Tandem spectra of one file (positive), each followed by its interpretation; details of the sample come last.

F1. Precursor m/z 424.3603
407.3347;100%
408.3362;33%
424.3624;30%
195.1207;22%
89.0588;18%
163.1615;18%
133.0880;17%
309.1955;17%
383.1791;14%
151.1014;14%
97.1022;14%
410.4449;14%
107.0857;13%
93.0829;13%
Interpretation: Best ion formula, uncertain: C22H50NO6+. This scan alone may not settle the call. Observed at 6.9 min.

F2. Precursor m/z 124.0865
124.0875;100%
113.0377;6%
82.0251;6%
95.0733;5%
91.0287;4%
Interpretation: Best ion formula, uncertain: C6H10N3+. This scan alone may not settle the call. Observed at 7.0 min.

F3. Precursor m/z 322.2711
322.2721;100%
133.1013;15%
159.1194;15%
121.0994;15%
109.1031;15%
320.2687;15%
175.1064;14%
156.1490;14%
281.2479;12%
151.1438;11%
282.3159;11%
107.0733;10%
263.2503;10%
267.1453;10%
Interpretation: The ion is C18H37NNaO2+. Another ion of the same compound would help confirm this. Observed at 7.0 min.

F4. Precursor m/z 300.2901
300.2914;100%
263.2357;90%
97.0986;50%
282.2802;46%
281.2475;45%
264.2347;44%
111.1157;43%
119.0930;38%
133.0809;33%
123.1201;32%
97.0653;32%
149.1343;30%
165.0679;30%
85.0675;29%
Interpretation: The ion is C18H38NO2+. Much of the strong signal is not assigned to this ion. Observed at 7.0 min.

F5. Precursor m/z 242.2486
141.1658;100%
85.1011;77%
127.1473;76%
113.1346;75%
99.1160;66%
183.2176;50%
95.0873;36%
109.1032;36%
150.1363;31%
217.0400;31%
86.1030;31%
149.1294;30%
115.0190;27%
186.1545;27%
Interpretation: Best ion formula, uncertain: C15H32NO+. Much of the strong signal is not assigned to this ion. Observed at 7.0 min.

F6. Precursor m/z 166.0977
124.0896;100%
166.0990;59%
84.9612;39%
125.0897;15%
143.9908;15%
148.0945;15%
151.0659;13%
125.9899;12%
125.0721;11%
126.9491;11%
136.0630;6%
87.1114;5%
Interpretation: Best ion formula, uncertain: C8H12N3O+. This scan alone may not settle the call. Observed at 7.0 min.

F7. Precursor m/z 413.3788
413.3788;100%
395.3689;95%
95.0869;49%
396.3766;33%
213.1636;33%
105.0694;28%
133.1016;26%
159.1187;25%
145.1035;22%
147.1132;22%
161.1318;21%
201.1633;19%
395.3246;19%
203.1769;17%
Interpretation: The ion is C29H49O+. Observed at 7.0 min.

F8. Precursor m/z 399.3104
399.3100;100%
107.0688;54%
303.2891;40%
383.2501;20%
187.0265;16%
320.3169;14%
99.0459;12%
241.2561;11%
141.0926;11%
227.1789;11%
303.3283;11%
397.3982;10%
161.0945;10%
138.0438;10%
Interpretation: Low-mass fragments fit 141.0926 C8H13O2+. Observed at 7.0 min.

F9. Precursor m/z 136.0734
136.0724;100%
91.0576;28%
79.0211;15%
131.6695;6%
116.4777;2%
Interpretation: Best ion formula, uncertain: C6H11NNaO+. This scan alone may not settle the call. Observed at 7.0 min.

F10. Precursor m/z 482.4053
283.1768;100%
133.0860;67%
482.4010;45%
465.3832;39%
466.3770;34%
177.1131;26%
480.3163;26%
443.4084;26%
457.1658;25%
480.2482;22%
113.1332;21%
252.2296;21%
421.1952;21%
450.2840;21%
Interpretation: The ion is C25H56NO7+. This scan alone may not settle the call. Observed at 7.1 min.

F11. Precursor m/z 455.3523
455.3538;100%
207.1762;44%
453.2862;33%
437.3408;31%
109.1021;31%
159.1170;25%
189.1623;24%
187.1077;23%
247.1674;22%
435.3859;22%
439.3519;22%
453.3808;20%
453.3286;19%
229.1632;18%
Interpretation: The ion is C30H47O3+. Observed at 7.1 min.

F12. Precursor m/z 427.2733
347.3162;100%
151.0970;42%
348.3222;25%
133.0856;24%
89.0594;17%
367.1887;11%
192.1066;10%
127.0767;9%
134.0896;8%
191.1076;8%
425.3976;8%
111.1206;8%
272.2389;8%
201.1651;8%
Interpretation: Tentatively 2-[2-(2-tetradecoxyethoxy)ethoxy]ethyl hydrogen sulfate, CCCCCCCCCCCCCCOCCOCCOCCOS(=O)(=O)O or a related isomer (C20H42O7S, [M+H]+). Likely class: Organic sulfuric acids and derivatives. (p = 0.69). Observed at 7.2 min.
Peak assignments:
- m/z 347.3162 C20H43O4+ (loss of SO3)
- m/z 201.1651 C15H21+
- m/z 191.1076 C12H15O2+
- m/z 151.0970 C6H15O4+
- m/z 133.0856 C6H13O3+
- m/z 127.0767 C7H11O2+
- m/z 89.0594 C4H9O2+
Chance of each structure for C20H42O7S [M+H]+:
- 2-[2-(2-tetradecoxyethoxy)ethoxy]ethyl hydrogen sulfate, CCCCCCCCCCCCCCOCCOCCOCCOS(=O)(=O)O (69%)
- none of these (31%)

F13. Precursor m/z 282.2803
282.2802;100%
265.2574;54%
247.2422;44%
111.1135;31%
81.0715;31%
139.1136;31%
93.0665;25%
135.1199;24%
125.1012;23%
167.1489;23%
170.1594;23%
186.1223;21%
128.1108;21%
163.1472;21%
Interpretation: The ion is C18H36NO+. Much of the strong signal is not assigned to this ion. Observed at 7.4 min.

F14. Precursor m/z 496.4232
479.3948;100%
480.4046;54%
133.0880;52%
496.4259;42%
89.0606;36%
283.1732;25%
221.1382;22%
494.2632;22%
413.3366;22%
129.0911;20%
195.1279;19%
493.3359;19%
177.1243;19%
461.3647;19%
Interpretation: Best ion formula, uncertain: C26H58NO7+. Observed at 7.6 min.

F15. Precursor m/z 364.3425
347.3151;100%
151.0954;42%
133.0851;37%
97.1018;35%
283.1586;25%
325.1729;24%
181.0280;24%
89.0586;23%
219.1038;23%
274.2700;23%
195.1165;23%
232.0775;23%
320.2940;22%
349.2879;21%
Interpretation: Best ion formula, uncertain: C20H46NO4+. Another ion of the same compound would help confirm this. Much of the strong signal is not assigned to this ion. Observed at 7.6 min.

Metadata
Sample origin: Homo sapiens
Mass spectrometer: maXis
Preparation in this study: Skin swabs extracted; C18 reversed-phase LC-MS/MS, positive mode, maXis qTOF.
Material: skin swab
Method: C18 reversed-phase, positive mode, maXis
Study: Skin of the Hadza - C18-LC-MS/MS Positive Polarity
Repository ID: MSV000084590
